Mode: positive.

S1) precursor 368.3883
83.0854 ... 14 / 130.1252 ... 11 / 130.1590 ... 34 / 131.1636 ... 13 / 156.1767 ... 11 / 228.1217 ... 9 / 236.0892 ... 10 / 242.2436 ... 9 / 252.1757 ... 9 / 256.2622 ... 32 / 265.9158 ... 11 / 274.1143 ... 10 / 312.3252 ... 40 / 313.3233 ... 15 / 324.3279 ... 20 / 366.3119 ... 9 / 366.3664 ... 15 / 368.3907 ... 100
Tentative composition C24H50NO+. RT = 11.0 min

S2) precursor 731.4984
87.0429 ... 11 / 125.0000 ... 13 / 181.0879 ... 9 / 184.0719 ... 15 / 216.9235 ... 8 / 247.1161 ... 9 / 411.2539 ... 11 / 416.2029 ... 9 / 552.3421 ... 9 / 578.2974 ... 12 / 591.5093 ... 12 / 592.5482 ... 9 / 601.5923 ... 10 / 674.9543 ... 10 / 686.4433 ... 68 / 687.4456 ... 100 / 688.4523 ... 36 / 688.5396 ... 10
Precursor loses C2H7N to 686.4433. Fragments with one fitting formula: 87.0429 C4H7O2+. No formula scored well. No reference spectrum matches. RT = 13.0 min

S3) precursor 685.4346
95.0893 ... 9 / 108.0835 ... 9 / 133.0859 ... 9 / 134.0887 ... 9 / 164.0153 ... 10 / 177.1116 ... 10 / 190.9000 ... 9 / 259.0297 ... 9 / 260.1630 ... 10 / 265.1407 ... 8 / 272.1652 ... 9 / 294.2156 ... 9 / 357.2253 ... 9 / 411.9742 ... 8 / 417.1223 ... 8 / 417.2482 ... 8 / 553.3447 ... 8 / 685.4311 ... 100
Tentative composition C42H63NaO4P+. Another ion of the same compound would help confirm this. RT = 9.5 min

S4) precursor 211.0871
82.9724 ... 6 / 102.0309 ... 5 / 107.9782 ... 6 / 119.0580 ... 5 / 141.0667 ... 7 / 142.0519 ... 4 / 156.0646 ... 9 / 166.0647 ... 5 = C12H8N+ / 167.0633 ... 6 / 168.0685 ... 100 / 169.0723 ... 15 / 181.0779 ... 16 / 182.0804 ... 13 / 183.0927 ... 17 = C12H11N2+ / 184.0936 ... 9 / 196.0656 ... 28 / 197.0721 ... 10 = C12H9N2O+ / 211.0841 ... 19
Tentative composition C13H11N2O+. The call may need more than this one scan. Estimated probability 0.54. RT = 0.8 min.
Candidates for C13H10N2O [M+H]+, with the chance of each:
- Pyocyanin, C[n+]1c2ccccc2nc2c([O-])cccc21, p=41%
- something else, p=59%

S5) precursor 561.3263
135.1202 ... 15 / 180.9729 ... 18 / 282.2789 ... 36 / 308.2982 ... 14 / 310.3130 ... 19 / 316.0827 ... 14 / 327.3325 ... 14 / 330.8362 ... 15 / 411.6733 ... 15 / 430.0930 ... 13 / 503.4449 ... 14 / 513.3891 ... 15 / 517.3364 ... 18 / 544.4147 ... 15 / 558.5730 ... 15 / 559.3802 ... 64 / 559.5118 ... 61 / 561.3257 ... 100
Precursor loses CO2 to 517.3364. No formula scored well. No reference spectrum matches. RT = 11.0 min

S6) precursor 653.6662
104.0510 ... 4 / 109.1010 ... 4 / 126.0533 ... 4 / 194.9373 ... 5 / 231.8053 ... 4 / 234.9788 ... 4 / 283.2854 ... 4 / 307.7936 ... 4 / 310.3109 ... 28 = C20H40NO+ / 311.3202 ... 6 / 314.2440 ... 4 / 315.9059 ... 4 / 325.3232 ... 8 = C20H41N2O+ / 327.3374 ... 100 = C20H43N2O+ / 328.3439 ... 20 / 329.3484 ... 4 / 330.3409 ... 4 / 499.0210 ... 4
Tentative composition C40H85N4O2+. Estimated probability 0.87. RT = 6.8 min

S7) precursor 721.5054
97.1004 ... 4 = C7H13+ / 223.1409 ... 5 / 242.2773 ... 4 / 489.8838 ... 4 / 495.2655 ... 35 = C30H40O4P+ / 496.2693 ... 12 / 537.3908 ... 5 / 551.3288 ... 31 = C34H48O4P+ / 552.3353 ... 9 / 607.3893 ... 30 = C38H56O4P+ / 608.3953 ... 6 / 609.4014 ... 8 / 663.4533 ... 16 = C42H64O4P+ / 664.4553 ... 9 / 684.1975 ... 5 / 685.4351 ... 100 / 685.5250 ... 5 / 686.4386 ... 8
Tentative composition C44H70N2O4P+. Another ion of the same compound would help confirm this. Estimated probability 0.77. RT = 12.8 min

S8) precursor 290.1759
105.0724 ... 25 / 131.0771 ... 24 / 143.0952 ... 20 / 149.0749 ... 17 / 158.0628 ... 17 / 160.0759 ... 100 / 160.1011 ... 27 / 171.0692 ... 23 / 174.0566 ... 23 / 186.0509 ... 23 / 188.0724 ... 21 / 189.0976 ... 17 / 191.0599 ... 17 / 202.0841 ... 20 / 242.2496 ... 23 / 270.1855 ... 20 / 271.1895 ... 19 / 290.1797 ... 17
Tentative composition C17H24NO3+. Some main peaks are unassigned, so the spectrum may be mixed. RT = 5.7 min

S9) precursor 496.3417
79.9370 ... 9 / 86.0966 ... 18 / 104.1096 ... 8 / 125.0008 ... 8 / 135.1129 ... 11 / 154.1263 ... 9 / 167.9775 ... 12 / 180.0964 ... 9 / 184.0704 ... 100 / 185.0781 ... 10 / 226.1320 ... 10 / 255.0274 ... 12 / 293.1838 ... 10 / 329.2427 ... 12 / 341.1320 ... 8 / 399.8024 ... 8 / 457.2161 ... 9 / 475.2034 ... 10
Ion formula C24H51NO7P+; adduct and structure open. RT = 6.6 min

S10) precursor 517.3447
71.9354 ... 10 / 74.0891 ... 12 / 110.8960 ... 11 / 166.1025 ... 9 / 251.0462 ... 60 = C12H12O4P+ / 252.0536 ... 10 / 253.0430 ... 12 / 260.1631 ... 10 / 307.1105 ... 65 = C16H20O4P+ / 308.1134 ... 19 / 363.1734 ... 100 = C20H28O4P+ / 364.1740 ... 30 / 365.1774 ... 10 / 400.0559 ... 10 / 419.2350 ... 18 = C24H36O4P+ / 501.3944 ... 9 / 514.5586 ... 9 / 515.3524 ... 25
C31H50O4P+; most likely C31H49O4P as [M+H]+. No structure assigned. Class: Organic phosphoric acids and derivatives. This scan alone may not settle the call. Estimated probability 0.88. RT = 10.3 min.
Candidates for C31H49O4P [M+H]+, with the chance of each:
- CC(C)OP(=O)(Oc1ccc(C(C)(C)C)cc1C(C)(C)C)Oc1ccc(C(C)(C)C)cc1C(C)(C)C (in silico), p=13%
- CCCOP(=O)(Oc1ccc(C(C)(C)C)cc1C(C)(C)C)Oc1ccc(C(C)(C)C)cc1C(C)(C)C (in silico), p=6%
- something else, p=81%

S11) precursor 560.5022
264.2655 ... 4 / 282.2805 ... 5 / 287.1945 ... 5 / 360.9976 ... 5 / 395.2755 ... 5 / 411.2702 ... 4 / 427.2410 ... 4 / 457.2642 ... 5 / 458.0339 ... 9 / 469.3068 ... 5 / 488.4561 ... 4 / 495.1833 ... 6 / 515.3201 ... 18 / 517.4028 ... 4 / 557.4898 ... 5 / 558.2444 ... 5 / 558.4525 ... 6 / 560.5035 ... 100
Ion formula C34H67NNaO3+; adduct and structure open. Another ion of the same compound would help confirm this. RT = 12.5 min

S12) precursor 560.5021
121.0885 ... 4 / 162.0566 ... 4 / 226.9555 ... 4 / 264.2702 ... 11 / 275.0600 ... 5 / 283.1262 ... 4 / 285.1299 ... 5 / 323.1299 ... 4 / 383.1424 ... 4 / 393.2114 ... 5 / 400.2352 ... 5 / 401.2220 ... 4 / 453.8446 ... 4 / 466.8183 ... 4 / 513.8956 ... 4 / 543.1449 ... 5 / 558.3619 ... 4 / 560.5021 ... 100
Ion formula C34H67NNaO3+; adduct and structure open. Another ion of the same compound would help confirm this. RT = 12.6 min

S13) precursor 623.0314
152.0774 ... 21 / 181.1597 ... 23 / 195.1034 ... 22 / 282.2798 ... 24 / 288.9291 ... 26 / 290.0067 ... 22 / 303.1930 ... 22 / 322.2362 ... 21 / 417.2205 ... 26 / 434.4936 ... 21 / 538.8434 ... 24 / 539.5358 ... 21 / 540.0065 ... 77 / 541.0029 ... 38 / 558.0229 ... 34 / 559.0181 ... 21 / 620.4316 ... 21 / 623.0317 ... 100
Precursor loses CH2O2 + H2O to 559.0181. No formula scored well. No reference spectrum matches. RT = 7.6 min

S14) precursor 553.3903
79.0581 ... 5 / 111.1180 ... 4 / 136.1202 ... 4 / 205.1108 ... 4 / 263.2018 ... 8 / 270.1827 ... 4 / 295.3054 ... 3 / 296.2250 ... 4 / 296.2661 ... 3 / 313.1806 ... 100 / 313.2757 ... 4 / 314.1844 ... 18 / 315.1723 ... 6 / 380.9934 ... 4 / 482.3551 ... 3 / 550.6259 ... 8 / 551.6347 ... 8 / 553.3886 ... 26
Tentative composition C30H58NaO5S+. This scan alone may not settle the call. Estimated probability 0.69. RT = 10.9 min.
Candidates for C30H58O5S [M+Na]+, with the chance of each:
- Didodecyl 3,3'-sulphinylbispropionate, CCCCCCCCCCCCOC(=O)CC[S+]([O-])CCC(=O)OCCCCCCCCCCCC, p=24%
- something else, p=76%

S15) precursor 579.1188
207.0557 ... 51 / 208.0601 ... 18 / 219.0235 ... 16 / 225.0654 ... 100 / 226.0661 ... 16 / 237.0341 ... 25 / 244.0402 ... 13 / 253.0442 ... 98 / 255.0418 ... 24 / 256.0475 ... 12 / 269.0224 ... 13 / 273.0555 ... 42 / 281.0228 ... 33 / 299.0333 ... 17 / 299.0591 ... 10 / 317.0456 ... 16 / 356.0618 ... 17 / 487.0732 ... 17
Tentative composition C27H23N4O9S+. Estimated probability 0.75. RT = 4.8 min

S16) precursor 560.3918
135.0853 ... 10 / 146.1022 ... 10 / 179.0763 ... 12 / 190.1240 ... 18 = C12H16NO+ / 236.1281 ... 29 = C13H18NO3+ / 254.1380 ... 19 / 299.9794 ... 10 / 304.1598 ... 11 / 305.1744 ... 11 / 388.2497 ... 16 / 389.2518 ... 18 / 448.2665 ... 51 = C23H39NNaO6+ / 449.2696 ... 21 / 498.3540 ... 12 / 500.3695 ... 47 = C29H51NNaO4+ / 501.3815 ... 15 / 558.3748 ... 10 / 560.3898 ... 100 = C31H55NNaO6+ (precursor)
C31H55NNaO6+; most likely C31H55NO6 as [M+Na]+. No structure assigned. This scan alone may not settle the call. Estimated probability 0.78. RT = 9.7 min

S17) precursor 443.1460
86.0632 ... 5 / 116.0709 ... 7 = C5H10NO2+ / 116.0923 ... 5 / 166.0934 ... 4 / 169.1328 ... 9 / 173.0939 ... 7 / 201.1257 ... 4 / 211.1498 ... 4 / 215.1373 ... 4 / 217.1185 ... 4 / 226.1172 ... 5 / 227.1017 ... 11 / 233.0696 ... 100 / 234.0721 ... 16 / 241.0813 ... 4 / 244.1334 ... 5 / 245.1332 ... 4 = C19H17+ / 286.1505 ... 4
[2M+Na]+ of C13H10N2O, probably Pyocyanin, C[n+]1c2ccccc2nc2c([O-])cccc21. Another ion of the same compound would help confirm this. Estimated probability 0.75. RT = 0.7 min

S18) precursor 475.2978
105.0694 ... 6 = C8H9+ / 125.0599 ... 6 / 142.9552 ... 6 / 195.0899 ... 8 / 212.1044 ... 6 / 233.1146 ... 7 / 251.0472 ... 71 / 251.0832 ... 12 = C13H16O3P+ / 252.0518 ... 24 / 307.1101 ... 100 = C16H20O4P+ / 308.1179 ... 11 / 309.1238 ... 9 = C16H22O4P+ / 337.0184 ... 6 / 347.1064 ... 6 / 348.1324 ... 6 / 363.1721 ... 63 = C20H28O4P+ / 364.1769 ... 12 / 473.3010 ... 10
Tentatively bis(2,4-ditert-butylphenyl) hydrogen phosphate, CC(C)(C)c1ccc(OP(=O)(O)Oc2ccc(C(C)(C)C)cc2C(C)(C)C)c(C(C)(C)C)c1 (C28H43O4P, [M+H]+). Class: Organic phosphoric acids and derivatives. Estimated probability 0.65. RT = 8.3 min.
Candidates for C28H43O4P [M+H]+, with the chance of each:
- bis(2,4-ditert-butylphenyl) hydrogen phosphate, CC(C)(C)c1ccc(OP(=O)(O)Oc2ccc(C(C)(C)C)cc2C(C)(C)C)c(C(C)(C)C)c1, p=65%
- something else, p=35%

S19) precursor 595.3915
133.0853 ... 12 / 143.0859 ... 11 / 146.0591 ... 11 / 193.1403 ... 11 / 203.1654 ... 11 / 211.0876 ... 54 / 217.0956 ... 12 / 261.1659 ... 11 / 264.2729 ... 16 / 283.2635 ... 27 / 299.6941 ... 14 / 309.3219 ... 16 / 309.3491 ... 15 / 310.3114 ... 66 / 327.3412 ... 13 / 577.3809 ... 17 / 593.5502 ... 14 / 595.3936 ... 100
Precursor loses H2O to 577.3809. Fragments with one fitting formula: 143.0859 C11H11+. Tentative formulas, best first: C39H51N2O3+, score 0.42. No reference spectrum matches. RT = 10.3 min

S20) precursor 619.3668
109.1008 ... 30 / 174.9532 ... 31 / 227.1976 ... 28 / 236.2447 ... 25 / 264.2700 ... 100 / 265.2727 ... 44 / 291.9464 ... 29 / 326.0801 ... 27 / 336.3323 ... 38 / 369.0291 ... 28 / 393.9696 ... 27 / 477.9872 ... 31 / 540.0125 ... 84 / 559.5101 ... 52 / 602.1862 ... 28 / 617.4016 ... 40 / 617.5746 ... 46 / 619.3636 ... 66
No formula scored well. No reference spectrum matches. RT = 10.7 min

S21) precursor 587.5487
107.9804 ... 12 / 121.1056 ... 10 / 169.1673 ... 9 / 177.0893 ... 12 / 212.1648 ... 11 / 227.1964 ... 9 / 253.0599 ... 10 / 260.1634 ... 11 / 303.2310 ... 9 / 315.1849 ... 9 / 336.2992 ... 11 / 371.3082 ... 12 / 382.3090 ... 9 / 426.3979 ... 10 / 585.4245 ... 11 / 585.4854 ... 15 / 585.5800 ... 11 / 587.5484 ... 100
Tentative composition C36H72N2NaO2+. Another ion of the same compound would help confirm this. RT = 10.2 min

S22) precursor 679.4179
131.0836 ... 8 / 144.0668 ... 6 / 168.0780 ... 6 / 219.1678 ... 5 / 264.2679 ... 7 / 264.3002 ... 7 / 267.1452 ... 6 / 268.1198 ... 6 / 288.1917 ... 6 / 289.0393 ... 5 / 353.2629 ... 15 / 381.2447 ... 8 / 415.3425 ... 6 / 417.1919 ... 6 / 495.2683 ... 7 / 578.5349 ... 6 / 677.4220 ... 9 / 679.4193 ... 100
Tentative composition C39H60NaO8+. Another ion of the same compound would help confirm this. RT = 8.5 min

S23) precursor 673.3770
153.1253 ... 6 = C8H18NaO+ / 169.0517 ... 5 / 211.1302 ... 8 = C10H20NaO3+ / 315.1062 ... 29 / 316.1053 ... 9 / 327.3350 ... 4 / 349.3162 ... 10 / 351.3335 ... 4 / 357.1885 ... 9 / 381.2626 ... 46 / 382.2705 ... 8 / 383.2710 ... 3 / 503.2464 ... 18 / 504.2468 ... 6 / 527.3180 ... 24 = C26H48NaO9+ / 528.3243 ... 6 / 582.3957 ... 3 / 673.3769 ... 100 = C32H58NaO13+ (precursor)
[M+Na]+ of C32H58O13; a weak lead is Rha-Rha-C10-C10, CCCCCCCC(CC(=O)O)OC(=O)CC(CCCCCCC)OC1OC(C)C(O)C(O)C1OC1OC(C)C(O)C(O)C1O or something close to it. Class: Fatty Acyls. Estimated probability 0.63. RT = 6.9 min.
Candidates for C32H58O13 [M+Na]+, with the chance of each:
- Rha-Rha-C10-C10, CCCCCCCC(CC(=O)O)OC(=O)CC(CCCCCCC)OC1OC(C)C(O)C(O)C1OC1OC(C)C(O)C(O)C1O, p=63%
- CCCCCCCC(CC(=O)O)OC(=O)CC(CCCCCCC)OC1OC(C)C(O)C(OC2OC(C)C(O)C(O)C2O)C1O, p=6%
- CCCCCCCC(CC(=O)O)OC(=O)CC(CCCCCCC)OC1(OC2OC(C)C(O)C(O)C2O)COC(C)C(O)C1O, p=5%
- CCCCCC(C)C(CC(=O)O)OC(=O)CC(OC1OC(C)C(O)C(O)C1OC1OC(C)C(O)C(O)C1O)C(C)CCCCC, p=4%
- something else, p=22%

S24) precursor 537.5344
254.2487 ... 4 = C16H32NO+ / 264.2712 ... 5 / 281.2938 ... 14 = C18H37N2+ / 282.2793 ... 100 = C18H36NO+ / 283.2817 ... 21 / 284.2864 ... 4 / 299.3092 ... 22 / 300.3056 ... 6 / 310.3134 ... 5 / 327.3376 ... 3 / 497.2786 ... 4 / 499.2726 ... 5
C34H69N2O2+; most likely C34H68N2O2 as [M+H]+. No structure assigned. This scan alone may not settle the call. Estimated probability 0.72. RT = 10.4 min.
Candidates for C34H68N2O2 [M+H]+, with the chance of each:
- N-[2-(hexadecanoylamino)ethyl]hexadecanamide, CCCCCCCCCCCCCCCC(=O)NCCNC(=O)CCCCCCCCCCCCCCC, p=21%
- 2-hexyl-N-[2-(2-hexyldecanoylamino)ethyl]decanamide, CCCCCCCCC(CCCCCC)C(=O)NCCNC(=O)C(CCCCCC)CCCCCCCC, p=3%
- something else, p=76%

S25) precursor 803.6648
102.0915 ... 11 = C5H12NO+ / 125.0043 ... 12 / 135.1179 ... 12 = C10H15+ / 155.0047 ... 12 / 179.1485 ... 23 / 184.0742 ... 100 / 185.0765 ... 15 / 378.1008 ... 10 / 379.1723 ... 12 / 411.1805 ... 10 / 425.3326 ... 11 / 449.1730 ... 10 / 457.2770 ... 11 / 467.2393 ... 10 / 491.0032 ... 10 / 553.2725 ... 13 / 606.5467 ... 10 = C38H72NO4+ / 749.4160 ... 11
Tentative composition C45H92N2O7P+. RT = 8.0 min

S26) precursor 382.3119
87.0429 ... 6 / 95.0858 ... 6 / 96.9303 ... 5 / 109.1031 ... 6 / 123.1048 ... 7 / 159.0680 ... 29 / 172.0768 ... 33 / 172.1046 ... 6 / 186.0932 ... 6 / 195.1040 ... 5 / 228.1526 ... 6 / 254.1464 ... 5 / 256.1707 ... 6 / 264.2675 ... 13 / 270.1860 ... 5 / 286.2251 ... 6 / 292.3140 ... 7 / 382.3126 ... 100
Ion formula C26H40NO+; adduct and structure open. This scan alone may not settle the call. RT = 8.8 min

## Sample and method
Study organism: Homo sapiens
Mass spectrometer: maXis
Study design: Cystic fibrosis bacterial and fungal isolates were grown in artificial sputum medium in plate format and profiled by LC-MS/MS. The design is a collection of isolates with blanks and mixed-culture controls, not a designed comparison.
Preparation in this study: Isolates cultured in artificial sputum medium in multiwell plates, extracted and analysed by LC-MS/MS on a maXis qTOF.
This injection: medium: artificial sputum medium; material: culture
Title: CF Strains ASM Media
